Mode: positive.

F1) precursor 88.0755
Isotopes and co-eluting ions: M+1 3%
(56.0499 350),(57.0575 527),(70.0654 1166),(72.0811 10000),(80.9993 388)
C4H10NO+; most likely C4H9NO as [M+H]+. No structure assigned. tR 1497 s. CE 53.

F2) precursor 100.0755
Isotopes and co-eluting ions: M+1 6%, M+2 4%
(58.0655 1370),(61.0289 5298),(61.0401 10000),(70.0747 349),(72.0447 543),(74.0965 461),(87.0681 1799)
Ion formula probably C5H10NO+. A better scan would help confirm this. Some main peaks are unassigned, so the spectrum may be mixed. tR 1500 s. CE 53.

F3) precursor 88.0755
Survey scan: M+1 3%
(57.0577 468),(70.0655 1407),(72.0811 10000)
C4H10NO+; most likely C4H9NO as [M+H]+. No structure assigned. tR 1443 s. CE 53.

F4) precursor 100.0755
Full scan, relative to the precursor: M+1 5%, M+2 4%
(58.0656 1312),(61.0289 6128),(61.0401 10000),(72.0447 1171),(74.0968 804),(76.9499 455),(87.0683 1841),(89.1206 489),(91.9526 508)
Ion formula probably C5H10NO+. A better scan would help confirm this. Some main peaks are unassigned, so the spectrum may be mixed. tR 1477 s. CE 53.

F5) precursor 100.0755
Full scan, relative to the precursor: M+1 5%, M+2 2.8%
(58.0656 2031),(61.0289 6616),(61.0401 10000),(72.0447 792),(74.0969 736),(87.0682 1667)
Composition C5H10NO+; not identified further. A better scan would help confirm this. Some main peaks are unassigned, so the spectrum may be mixed. tR 1431 s. CE 53.

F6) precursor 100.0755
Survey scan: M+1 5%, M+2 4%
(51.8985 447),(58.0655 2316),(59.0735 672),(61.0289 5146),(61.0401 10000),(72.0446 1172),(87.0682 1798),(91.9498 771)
Composition C5H10NO+; not identified further. Some main peaks are unassigned, so the spectrum may be mixed. tR 1494 s. CE 53.

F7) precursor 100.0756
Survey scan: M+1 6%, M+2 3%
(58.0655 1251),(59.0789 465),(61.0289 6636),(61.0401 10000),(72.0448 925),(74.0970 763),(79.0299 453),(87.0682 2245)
Ion formula probably C5H10NO+. A better scan would help confirm this. Some main peaks are unassigned, so the spectrum may be mixed. tR 1421 s. CE 53.

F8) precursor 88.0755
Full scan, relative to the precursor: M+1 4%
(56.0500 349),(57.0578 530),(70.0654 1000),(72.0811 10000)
Composition C4H10NO+; not identified further. tR 1450 s. CE 53.

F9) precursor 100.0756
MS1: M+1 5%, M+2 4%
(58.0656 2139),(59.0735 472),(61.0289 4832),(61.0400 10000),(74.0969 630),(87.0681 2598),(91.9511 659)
Composition C5H10NO+; not identified further. A better scan would help confirm this. Some main peaks are unassigned, so the spectrum may be mixed. tR 1530 s. CE 53.

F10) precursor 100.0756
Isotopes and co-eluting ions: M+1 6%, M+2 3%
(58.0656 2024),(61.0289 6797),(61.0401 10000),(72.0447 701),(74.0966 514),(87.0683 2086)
Composition C5H10NO+; not identified further. Some main peaks are unassigned, so the spectrum may be mixed. tR 1424 s. CE 53.

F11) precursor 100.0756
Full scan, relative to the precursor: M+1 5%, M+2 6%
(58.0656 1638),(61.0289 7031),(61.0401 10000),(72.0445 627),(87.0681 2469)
Composition C5H10NO+; not identified further. Some main peaks are unassigned, so the spectrum may be mixed. tR 1474 s. CE 53.

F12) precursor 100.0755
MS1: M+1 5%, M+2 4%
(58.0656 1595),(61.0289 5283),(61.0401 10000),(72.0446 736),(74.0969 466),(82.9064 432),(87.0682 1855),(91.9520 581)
Ion formula probably C5H10NO+. A better scan would help confirm this. Some main peaks are unassigned, so the spectrum may be mixed. tR 1454 s. CE 53.

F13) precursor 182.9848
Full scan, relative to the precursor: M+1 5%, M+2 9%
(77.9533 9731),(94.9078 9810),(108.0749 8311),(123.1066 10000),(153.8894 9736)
Likely inorganic or metal-containing ion. Estimated probability 0.65. tR 1470 s. CE 53.

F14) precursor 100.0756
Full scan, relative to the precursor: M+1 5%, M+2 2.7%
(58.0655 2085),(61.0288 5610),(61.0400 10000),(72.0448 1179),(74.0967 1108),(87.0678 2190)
Composition C5H10NO+; not identified further. Some main peaks are unassigned, so the spectrum may be mixed. tR 1524 s. CE 53.

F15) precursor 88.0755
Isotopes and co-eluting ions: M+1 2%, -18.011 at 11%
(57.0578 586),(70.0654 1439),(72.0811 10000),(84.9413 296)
C4H10NO+; most likely C4H9NO as [M+H]+. No structure assigned. tR 1427 s. CE 53.

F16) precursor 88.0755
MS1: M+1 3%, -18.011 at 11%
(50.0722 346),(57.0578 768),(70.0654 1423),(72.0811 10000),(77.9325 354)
C4H10NO+; most likely C4H9NO as [M+H]+. No structure assigned. tR 1520 s. CE 53.

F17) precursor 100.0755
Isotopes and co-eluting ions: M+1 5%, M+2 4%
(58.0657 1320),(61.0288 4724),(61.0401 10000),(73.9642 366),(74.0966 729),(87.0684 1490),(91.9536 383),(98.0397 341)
Composition C5H10NO+; not identified further. A better scan would help confirm this. Some main peaks are unassigned, so the spectrum may be mixed. tR 1517 s. CE 53.

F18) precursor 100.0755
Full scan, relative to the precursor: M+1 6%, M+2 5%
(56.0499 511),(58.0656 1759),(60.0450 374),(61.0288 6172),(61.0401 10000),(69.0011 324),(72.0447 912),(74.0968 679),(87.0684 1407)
Composition C5H10NO+; not identified further. Some main peaks are unassigned, so the spectrum may be mixed. tR 1447 s. CE 53.

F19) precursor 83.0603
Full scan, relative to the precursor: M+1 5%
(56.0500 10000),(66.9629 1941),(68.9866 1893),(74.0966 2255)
C4H7N2+; most likely C4H6N2 as [M+H]+. No structure assigned. Estimated probability 0.77. tR 1486 s. CE 53.
Candidates for C4H6N2 [M+H]+, with the chance of each: Fomepizole, Cc1cn[nH]c1 0.41 | 1-Methylimidazole, Cn1ccnc1 0.12 | 4-methylimidazole, Cc1cnc[nH]1 0.05 | other 0.42
Assigned peaks: 56.0500 = C3H6N+ (HCN lost)

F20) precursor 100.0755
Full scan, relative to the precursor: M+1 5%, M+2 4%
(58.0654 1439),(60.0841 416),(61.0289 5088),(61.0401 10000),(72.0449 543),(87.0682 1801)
Ion formula probably C5H10NO+. Some main peaks are unassigned, so the spectrum may be mixed. tR 1497 s. CE 53.

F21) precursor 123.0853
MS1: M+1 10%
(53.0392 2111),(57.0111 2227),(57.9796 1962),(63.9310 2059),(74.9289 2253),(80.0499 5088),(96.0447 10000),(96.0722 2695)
No annotation. tR 1467 s. CE 53.

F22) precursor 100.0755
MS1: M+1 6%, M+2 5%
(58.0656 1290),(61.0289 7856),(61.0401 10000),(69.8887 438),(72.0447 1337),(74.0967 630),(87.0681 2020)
Ion formula probably C5H10NO+. A better scan would help confirm this. Some main peaks are unassigned, so the spectrum may be mixed. tR 1447 s. CE 53.

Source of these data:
Organism: Rattus norvegicus
Mass spectrometer: Thermo Q Exactive Orbitrap
Study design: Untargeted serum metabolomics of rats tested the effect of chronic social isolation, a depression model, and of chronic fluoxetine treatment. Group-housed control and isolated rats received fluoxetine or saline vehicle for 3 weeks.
This injection: treatment: fluoxetine; health: control (group housed); dose: 15 mg/kg/day; time: 3 weeks treatment; material: serum
Dataset: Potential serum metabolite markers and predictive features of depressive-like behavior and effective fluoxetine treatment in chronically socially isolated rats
